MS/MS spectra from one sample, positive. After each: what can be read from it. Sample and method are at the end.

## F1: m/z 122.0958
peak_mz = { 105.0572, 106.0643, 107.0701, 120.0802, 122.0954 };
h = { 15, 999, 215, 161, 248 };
label = ["", "C7H8N+ (CH4 lost)", "", "", "precursor"]
Identity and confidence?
[M+H]+ of C8H11N; a weak lead is N,N-Dimethylaniline, CN(C)c1ccccc1 or something close to it. Likely class: Pyridines and derivatives. (p = 0.58). Observed at 15.0 min.
Candidates for C8H11N [M+H]+, with the chance of each: 0.29 N,N-Dimethylaniline, CN(C)c1ccccc1 | 0.05 2,4,6-Trimethylpyridine, Cc1cc(C)nc(C)c1 | 0.66 something else

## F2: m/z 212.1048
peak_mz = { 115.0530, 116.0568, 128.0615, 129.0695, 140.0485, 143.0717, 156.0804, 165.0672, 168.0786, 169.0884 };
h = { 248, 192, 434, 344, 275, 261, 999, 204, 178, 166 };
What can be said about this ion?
Fragments with one fitting formula: 156.0804 C11H10N+, 129.0695 C10H9+. Observed at 12.7 min.

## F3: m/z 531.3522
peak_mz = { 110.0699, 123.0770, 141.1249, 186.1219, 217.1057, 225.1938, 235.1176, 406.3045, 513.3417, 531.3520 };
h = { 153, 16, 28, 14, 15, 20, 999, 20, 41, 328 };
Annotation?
Candidate ion formulas, none certain: C29H47N4O5+ 0.09. Observed at 11.8 min.

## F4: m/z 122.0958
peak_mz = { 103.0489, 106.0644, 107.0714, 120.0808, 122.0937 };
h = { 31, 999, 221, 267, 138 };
label = ["", "C7H8N+ (CH4 lost)", "", "", ""]
Which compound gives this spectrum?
[M+H]+ of C8H11N; a weak lead is N,N-Dimethylaniline, CN(C)c1ccccc1 or something close to it. Likely class: Pyridines and derivatives. (p = 0.58). Observed at 15.3 min.
Candidates for C8H11N [M+H]+, with the chance of each: 0.29 N,N-Dimethylaniline, CN(C)c1ccccc1 | 0.05 2,4,6-Trimethylpyridine, Cc1cc(C)nc(C)c1 | 0.66 something else

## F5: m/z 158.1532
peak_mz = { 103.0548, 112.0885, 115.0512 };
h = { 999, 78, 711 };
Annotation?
Tentative composition C9H20NO+. Much of the strong signal is not assigned to this ion. Observed at 12.2 min.

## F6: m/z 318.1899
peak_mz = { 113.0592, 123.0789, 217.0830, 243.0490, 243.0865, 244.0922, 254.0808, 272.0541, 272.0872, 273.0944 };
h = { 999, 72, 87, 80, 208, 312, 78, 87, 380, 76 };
label = ["C6H9O2+", "C8H11O+", "", "", "", "", "", "", "", ""]
Identity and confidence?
Likely formula C15H24O6 ([M+NH4]+, ion C15H28NO6+). (p = 0.70). Observed at 14.0 min.
Candidates for C15H24O6 [M+NH4]+, with the chance of each: 0.06 2-[2-(2-prop-2-enoyloxypropoxy)propoxy]propyl prop-2-enoate, C=CC(=O)OCC(C)OCC(C)OCC(C)OC(=O)C=C | 0.04 C=C(C)C(=O)OCCOCCCOCCOC(=O)C(=C)C | 0.90 something else

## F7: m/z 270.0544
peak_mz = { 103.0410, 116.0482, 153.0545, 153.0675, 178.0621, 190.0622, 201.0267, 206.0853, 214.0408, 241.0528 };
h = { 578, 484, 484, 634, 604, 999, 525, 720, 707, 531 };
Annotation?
Tentative composition C10H12N3O4S+. Observed at 11.5 min.

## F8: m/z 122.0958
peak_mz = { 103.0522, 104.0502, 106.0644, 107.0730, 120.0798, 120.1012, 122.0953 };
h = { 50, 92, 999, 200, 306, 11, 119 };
label = ["", "", "C7H8N+ (CH4 lost)", "", "", "", "precursor"]
Best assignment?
[M+H]+ of C8H11N; a weak lead is N,N-Dimethylaniline, CN(C)c1ccccc1 or something close to it. Likely class: Pyridines and derivatives. (p = 0.57). Observed at 13.4 min.
Candidates for C8H11N [M+H]+, with the chance of each: 0.34 N,N-Dimethylaniline, CN(C)c1ccccc1 | 0.05 2,4,6-Trimethylpyridine, Cc1cc(C)nc(C)c1 | 0.61 something else

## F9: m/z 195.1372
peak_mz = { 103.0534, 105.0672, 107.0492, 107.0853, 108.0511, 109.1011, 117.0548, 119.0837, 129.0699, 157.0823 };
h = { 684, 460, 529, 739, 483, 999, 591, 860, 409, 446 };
label = ["C8H7+ (C4H12O2 lost)", "", "C7H7O+ (C5H12O lost)", "C8H11+ (C4H8O2 lost)", "", "C8H13+ (C4H6O2 lost)", "", "C9H11+ (C3H8O2 lost)", "C10H9+ (C2H10O2 lost)", ""]
Which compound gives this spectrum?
Tentative composition C12H19O2+. (p = 0.88). Observed at 10.8 min.

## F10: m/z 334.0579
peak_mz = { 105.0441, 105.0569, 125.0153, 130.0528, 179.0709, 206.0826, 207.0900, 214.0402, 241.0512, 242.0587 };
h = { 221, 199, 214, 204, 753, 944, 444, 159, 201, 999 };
label = ["C6H5N2+", "", "C7H6Cl+", "", "C10H11O3+", "", "C14H11N2+", "", "C14H10ClN2+ (CH3NO4 lost)", ""]
What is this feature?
Likely formula C15H12ClN3O4 ([M+H]+, ion C15H13ClN3O4+). (p = 0.82). Observed at 12.9 min.
Candidates for C15H12ClN3O4 [M+H]+, with the chance of each: 0.17 Nc1ccc([N+](=O)[O-])cc1C(=NCC(=O)O)c1ccccc1Cl | 0.83 something else

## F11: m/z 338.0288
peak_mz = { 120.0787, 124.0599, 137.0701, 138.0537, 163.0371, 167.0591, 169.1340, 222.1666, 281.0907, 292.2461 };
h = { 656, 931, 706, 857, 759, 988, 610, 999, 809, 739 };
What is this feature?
Ion formula C15H10ClN3NaO3+; adduct and structure open. This ion alone may not settle the call. Much of the strong signal is not assigned to this ion. Observed at 11.6 min.

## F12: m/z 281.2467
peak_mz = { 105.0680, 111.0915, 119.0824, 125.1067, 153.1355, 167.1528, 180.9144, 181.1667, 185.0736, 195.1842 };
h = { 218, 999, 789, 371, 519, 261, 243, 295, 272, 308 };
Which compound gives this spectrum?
Ion formula C18H33O2+; adduct and structure open. This scan alone may not settle the call. Observed at 15.6 min.

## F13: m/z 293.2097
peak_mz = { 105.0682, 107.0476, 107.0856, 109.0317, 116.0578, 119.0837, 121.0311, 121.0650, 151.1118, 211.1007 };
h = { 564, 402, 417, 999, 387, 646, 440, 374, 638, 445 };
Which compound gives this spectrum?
Fragments with one fitting formula: 107.0856 C8H11+. Observed at 15.6 min.

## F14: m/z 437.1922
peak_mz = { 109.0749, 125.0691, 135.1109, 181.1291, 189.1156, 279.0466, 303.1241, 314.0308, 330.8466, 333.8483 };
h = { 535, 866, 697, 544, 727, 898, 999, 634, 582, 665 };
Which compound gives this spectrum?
Fragments with one fitting formula: 135.1109 C5H15N2O2+. Observed at 13.3 min.

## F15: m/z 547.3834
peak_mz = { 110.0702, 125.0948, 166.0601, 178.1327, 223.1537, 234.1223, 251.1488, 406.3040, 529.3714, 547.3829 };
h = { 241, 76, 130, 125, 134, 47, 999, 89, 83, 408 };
label = ["C5H8N3+", "C8H13O+", "C7H8N3O2+", "C10H16N3+", "", "C12H16N3O2+", "C12H19N4O2+", "C23H40N3O3+", "C30H49N4O4+ (H2O lost)", "precursor"]
Best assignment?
Tentative composition C30H51N4O5+. (p = 0.88). Observed at 11.7 min.

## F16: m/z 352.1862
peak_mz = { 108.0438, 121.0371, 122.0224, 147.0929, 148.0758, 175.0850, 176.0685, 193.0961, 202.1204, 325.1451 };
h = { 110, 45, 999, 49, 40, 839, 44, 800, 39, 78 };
label = ["C6H6NO+", "", "C6H4NO2+", "", "", "C10H11N2O+", "C10H10NO2+", "C10H13N2O2+", "", ""]
Best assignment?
Likely formula C17H25N3O5 ([M+H]+, ion C17H26N3O5+). Likely class: Carboxylic acids and derivatives. (p = 0.71). Observed at 12.3 min.

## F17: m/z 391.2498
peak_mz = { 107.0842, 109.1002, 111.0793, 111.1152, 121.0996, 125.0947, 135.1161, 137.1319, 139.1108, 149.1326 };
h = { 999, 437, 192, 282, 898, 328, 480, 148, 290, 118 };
label = ["C8H11+", "C8H13+", "C7H11O+", "C8H15+", "C9H13+", "C8H13O+", "C10H15+", "C10H17+", "C9H15O+", "C11H17+"]
What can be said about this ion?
Tentative composition C20H39O5S+. (p = 0.51). Observed at 15.0 min.

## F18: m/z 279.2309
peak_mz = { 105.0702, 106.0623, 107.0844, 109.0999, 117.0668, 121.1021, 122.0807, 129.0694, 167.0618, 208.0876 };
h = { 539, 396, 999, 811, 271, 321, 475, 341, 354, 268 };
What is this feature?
Tentative composition C18H31O2+. Much of the strong signal is not assigned to this ion. Observed at 13.1 min.

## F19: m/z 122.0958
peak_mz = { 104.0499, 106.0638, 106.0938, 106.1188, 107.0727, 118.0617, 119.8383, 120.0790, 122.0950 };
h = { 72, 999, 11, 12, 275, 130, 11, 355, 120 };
label = ["", "C7H8N+ (CH4 lost)", "", "", "", "", "", "", "precursor"]
Identity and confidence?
[M+H]+ of C8H11N; a weak lead is N,N-Dimethylaniline, CN(C)c1ccccc1 or something close to it. Likely class: Pyridines and derivatives. (p = 0.57). Observed at 10.8 min.
Candidates for C8H11N [M+H]+, with the chance of each: 0.34 N,N-Dimethylaniline, CN(C)c1ccccc1 | 0.05 2,4,6-Trimethylpyridine, Cc1cc(C)nc(C)c1 | 0.61 something else

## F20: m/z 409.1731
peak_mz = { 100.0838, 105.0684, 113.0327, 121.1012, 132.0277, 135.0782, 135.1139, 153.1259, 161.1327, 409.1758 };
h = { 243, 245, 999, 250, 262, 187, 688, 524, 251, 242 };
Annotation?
Fragments with one fitting formula: 161.1327 C12H17+, 121.1012 C9H13+, 113.0327 C4H5N2O2+. Observed at 13.9 min.

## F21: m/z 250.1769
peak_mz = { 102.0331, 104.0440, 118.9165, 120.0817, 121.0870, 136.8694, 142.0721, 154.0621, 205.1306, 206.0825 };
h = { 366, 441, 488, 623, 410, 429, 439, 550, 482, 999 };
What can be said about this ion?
Tentative composition C13H25NNaO2+. This ion alone may not settle the call. Much of the strong signal is not assigned to this ion. Observed at 12.1 min.

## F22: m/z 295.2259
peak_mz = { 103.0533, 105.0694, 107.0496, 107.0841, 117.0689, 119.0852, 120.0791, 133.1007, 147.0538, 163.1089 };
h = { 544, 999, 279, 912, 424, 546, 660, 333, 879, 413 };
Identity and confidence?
Fragments with one fitting formula: 133.1007 C10H13+, 119.0852 C9H11+, 107.0496 C7H7O+, 105.0694 C8H9+. Observed at 10.9 min.

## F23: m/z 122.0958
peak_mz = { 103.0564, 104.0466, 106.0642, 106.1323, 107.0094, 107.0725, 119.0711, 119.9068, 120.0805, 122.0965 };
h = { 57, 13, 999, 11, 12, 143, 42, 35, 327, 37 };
label = ["", "", "C7H8N+ (CH4 lost)", "", "", "", "", "", "", "precursor"]
Best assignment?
[M+H]+ of C8H11N; a weak lead is N,N-Dimethylaniline, CN(C)c1ccccc1 or something close to it. Likely class: Pyridines and derivatives. (p = 0.57). Observed at 12.4 min.
Candidates for C8H11N [M+H]+, with the chance of each: 0.33 N,N-Dimethylaniline, CN(C)c1ccccc1 | 0.05 2,4,6-Trimethylpyridine, Cc1cc(C)nc(C)c1 | 0.62 something else

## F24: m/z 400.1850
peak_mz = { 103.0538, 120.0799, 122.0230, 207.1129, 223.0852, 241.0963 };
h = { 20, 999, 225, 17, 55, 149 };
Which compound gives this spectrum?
Candidate ion formulas, none certain: C21H26N3O5+ 0.12. Observed at 13.4 min.

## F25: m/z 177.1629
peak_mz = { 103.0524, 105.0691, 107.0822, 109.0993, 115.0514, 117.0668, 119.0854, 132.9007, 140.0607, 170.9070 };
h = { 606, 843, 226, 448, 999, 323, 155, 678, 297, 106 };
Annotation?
Tentative composition C13H21+. This scan alone may not settle the call. Much of the strong signal is not assigned to this ion. Observed at 12.0 min.

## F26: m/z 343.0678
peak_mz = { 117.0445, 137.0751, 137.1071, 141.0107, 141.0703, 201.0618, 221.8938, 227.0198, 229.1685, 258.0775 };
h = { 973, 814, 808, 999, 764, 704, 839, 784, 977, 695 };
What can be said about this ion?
Fragments with one fitting formula: 141.0703 C11H9+, 137.1071 C8H13N2+. Observed at 11.1 min.

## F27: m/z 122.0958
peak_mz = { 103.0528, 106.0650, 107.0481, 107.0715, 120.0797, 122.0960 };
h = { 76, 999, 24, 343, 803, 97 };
label = ["", "C7H8N+ (CH4 lost)", "", "", "", "precursor"]
What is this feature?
[M+H]+ of C8H11N; a weak lead is N,N-Dimethylaniline, CN(C)c1ccccc1 or something close to it. Likely class: Pyridines and derivatives. (p = 0.58). Observed at 13.9 min.
Candidates for C8H11N [M+H]+, with the chance of each: 0.34 N,N-Dimethylaniline, CN(C)c1ccccc1 | 0.05 2,4,6-Trimethylpyridine, Cc1cc(C)nc(C)c1 | 0.61 something else

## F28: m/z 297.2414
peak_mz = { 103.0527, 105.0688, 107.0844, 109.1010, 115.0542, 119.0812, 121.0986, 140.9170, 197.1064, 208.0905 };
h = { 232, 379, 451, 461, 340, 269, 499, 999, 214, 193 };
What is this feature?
Tentative composition C18H33O3+. Much of the strong signal is not assigned to this ion. Observed at 13.1 min.

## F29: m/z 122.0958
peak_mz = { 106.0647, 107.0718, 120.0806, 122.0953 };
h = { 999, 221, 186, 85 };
label = ["C7H8N+ (CH4 lost)", "", "", "precursor"]
What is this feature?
[M+H]+ of C8H11N; a weak lead is N,N-Dimethylaniline, CN(C)c1ccccc1 or something close to it. Likely class: Pyridines and derivatives. (p = 0.58). Observed at 11.4 min.
Candidates for C8H11N [M+H]+, with the chance of each: 0.34 N,N-Dimethylaniline, CN(C)c1ccccc1 | 0.05 2,4,6-Trimethylpyridine, Cc1cc(C)nc(C)c1 | 0.61 something else

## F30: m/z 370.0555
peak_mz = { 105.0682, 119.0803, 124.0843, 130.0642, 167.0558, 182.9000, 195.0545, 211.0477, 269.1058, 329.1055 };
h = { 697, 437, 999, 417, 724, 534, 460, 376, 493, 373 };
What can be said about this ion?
Ion formula C16H14ClN3NaO4+; adduct and structure open. This ion alone may not settle the call. Observed at 12.8 min.

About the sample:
Organism listed for the study: Environmental
Acquired on: Agilent 6545 LC/Q-TOF
Sample metadata: medium: GAM medium; treatment: Clonazepam
Data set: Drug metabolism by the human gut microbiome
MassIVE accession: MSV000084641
